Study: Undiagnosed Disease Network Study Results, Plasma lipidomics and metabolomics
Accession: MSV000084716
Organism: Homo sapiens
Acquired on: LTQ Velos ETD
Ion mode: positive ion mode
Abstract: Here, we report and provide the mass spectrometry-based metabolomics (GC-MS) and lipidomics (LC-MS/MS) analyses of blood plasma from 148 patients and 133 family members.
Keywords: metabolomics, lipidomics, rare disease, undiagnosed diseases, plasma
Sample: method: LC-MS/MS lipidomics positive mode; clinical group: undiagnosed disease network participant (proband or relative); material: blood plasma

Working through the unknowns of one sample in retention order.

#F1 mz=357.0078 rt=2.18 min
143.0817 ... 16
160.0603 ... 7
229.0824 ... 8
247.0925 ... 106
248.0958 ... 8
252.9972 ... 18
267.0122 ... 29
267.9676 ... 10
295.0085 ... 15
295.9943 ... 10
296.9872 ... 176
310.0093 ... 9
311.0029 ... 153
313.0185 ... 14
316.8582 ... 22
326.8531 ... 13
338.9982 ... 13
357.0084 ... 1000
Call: Precursor loses CH2O2 to 311.0029, C2H4O2 to 296.9872. Small ions: 143.0817 C6H11N2O2+. No formula scored well. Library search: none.

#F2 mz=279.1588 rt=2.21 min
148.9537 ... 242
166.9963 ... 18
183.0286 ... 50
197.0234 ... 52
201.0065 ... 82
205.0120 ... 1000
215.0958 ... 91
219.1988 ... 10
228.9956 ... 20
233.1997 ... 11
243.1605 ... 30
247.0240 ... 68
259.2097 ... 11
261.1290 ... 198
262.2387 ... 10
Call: Composition C16H23O4+; not identified further. This scan alone may not settle the call. Some main peaks are unassigned, so the spectrum may be mixed.

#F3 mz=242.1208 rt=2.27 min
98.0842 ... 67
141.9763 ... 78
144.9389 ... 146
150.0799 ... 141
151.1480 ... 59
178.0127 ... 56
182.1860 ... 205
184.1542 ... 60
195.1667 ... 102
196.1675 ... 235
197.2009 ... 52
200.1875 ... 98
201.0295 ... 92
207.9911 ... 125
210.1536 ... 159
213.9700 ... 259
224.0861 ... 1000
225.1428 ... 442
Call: Ion formula probably C12H20NO2S+. This scan alone may not settle the call. Some main peaks are unassigned, so the spectrum may be mixed.

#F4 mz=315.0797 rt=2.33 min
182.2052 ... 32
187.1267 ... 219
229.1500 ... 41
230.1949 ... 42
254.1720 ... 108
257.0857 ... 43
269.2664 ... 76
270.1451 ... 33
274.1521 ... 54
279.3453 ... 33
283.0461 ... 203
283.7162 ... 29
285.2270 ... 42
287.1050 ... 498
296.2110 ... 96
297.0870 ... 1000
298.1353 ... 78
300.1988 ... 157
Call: Ion formula probably C10H16N2NaO8+. This ion alone may not settle the call. Some main peaks are unassigned, so the spectrum may be mixed.

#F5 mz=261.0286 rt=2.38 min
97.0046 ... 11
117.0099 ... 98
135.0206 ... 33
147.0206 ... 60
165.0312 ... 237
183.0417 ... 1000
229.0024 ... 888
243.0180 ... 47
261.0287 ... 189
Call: Likely metal adduct ion.

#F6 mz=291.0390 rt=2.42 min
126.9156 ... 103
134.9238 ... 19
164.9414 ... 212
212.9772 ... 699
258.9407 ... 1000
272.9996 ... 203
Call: Likely inorganic or metal-containing ion.

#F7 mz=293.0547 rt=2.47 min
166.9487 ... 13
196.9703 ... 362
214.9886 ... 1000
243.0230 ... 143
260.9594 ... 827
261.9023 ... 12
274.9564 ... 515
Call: Likely inorganic or metal-containing ion. This scan alone may not settle the call.

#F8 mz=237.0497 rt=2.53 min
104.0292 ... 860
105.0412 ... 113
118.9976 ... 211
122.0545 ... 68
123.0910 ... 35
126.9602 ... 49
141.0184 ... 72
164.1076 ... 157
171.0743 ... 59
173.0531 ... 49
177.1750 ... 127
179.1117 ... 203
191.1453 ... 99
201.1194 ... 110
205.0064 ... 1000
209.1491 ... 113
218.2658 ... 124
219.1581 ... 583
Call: Small ions: 141.0184 C6H5O4+. No formula scored well. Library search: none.
